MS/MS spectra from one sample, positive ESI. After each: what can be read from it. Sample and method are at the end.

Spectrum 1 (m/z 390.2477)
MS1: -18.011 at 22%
[57.071,15] "C4H9+"; [58.066,100]; [71.086,13] "C5H11+"; [97.065,7] "C6H9O+"; [99.044,10] "C5H7O2+"; [111.044,10] "C6H7O2+"; [123.080,12] "C8H11O+"; [140.144,68]; [141.147,10]; [149.023,70] "C8H5O3+"; [169.087,13] "C9H13O3+"; [227.125,9]; [312.140,7]; [355.211,7]
Call: Ion formula C19H36NO7+; adduct and structure open. A better scan would help confirm this. tR 11.4 min. CE 30.

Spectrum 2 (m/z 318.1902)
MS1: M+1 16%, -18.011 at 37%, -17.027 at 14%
[55.055,29] "C4H7+"; [57.071,96] "C4H9+"; [58.066,100] "C3H8N+"; [71.086,85] "C5H11+"; [85.102,40] "C6H13+"; [97.065,31] "C6H9O+"; [99.044,37] "C5H7O2+"; [109.101,31] "C8H13+"; [113.060,60] "C6H9O2+"; [115.076,37] "C6H11O2+"; [119.069,31]; [123.080,38] "C8H11O+"; [140.144,50] "C9H18N+"; [151.110,30]
Call: Tentative composition C15H28NO6+. tR 11.4 min. CE 30.

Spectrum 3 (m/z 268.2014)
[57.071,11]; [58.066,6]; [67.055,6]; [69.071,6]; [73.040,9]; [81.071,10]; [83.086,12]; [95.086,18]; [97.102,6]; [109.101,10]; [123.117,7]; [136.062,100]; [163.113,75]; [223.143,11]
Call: Fragments with one fitting formula: 163.113 C11H15O+, 123.117 C9H15+, 109.101 C8H13+, 97.102 C7H13+, 95.086 C7H11+, 83.086 C6H11+, 81.071 C6H9+, 73.040 C2H5N2O+, 69.071 C5H9+. Formula: undetermined. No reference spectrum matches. tR 11.4 min. CE 30.

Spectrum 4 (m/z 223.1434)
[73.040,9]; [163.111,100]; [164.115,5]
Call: Tentative composition C12H19N2O2+. This spectrum alone may not be enough to confirm it. tR 11.4 min. CE 30.

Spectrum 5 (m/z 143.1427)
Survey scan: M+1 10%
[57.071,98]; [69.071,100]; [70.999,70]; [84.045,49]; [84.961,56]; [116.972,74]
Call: Ion formula C9H19O+; adduct and structure open. A better scan would help confirm this. tR 11.4 min. CE 30.

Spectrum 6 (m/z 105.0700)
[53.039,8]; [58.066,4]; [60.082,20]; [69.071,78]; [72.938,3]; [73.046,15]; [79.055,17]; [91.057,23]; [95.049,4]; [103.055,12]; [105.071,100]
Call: Tentative composition C8H9+. tR 11.4 min. CE 30.

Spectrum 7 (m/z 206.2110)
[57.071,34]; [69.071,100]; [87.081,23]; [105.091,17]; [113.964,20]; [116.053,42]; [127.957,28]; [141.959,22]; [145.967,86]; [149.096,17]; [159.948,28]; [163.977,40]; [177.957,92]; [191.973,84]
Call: C11H28NO2+; most likely C11H24O2 as [M+NH4]+. No structure assigned. Some main peaks are unassigned, so the spectrum may be mixed. tR 11.4 min. CE 30.

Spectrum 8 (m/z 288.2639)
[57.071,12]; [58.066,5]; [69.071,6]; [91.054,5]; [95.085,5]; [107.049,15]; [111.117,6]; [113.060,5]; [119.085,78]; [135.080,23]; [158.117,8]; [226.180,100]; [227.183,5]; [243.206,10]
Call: Fragments with one fitting formula: 69.071 C5H9+. Formula: undetermined. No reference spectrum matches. tR 11.4 min. CE 30.

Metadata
Source: Homo sapiens
Acquired on: Agilent 6545 QTOF
Extract: 80% methanol
Material: breast cancer cells
Strain: MDA-MB-231
Genotype: KDM2B knockdown (shKDM2B)
Sample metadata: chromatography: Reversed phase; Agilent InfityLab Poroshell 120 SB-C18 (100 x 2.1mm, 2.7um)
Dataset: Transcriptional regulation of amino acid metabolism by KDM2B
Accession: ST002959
